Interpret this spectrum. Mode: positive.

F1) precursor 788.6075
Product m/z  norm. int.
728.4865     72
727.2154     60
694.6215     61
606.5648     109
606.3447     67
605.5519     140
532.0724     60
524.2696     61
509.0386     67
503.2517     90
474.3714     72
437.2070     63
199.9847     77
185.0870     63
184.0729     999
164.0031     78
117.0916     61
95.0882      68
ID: Tentative composition C44H85NO8P+. The selected precursor is its M+2 isotope peak. (p = 0.73). RT 409 s.

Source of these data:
Study organism: Homo sapiens
Acquired on: maXis
Study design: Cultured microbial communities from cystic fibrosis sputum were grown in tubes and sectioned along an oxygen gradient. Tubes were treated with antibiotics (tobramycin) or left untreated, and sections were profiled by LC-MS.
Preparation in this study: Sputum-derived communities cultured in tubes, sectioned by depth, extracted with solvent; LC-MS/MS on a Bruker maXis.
Sample metadata: material: sputum culture section; treatment: tobramycin
Study: 3D WinCF Tubes
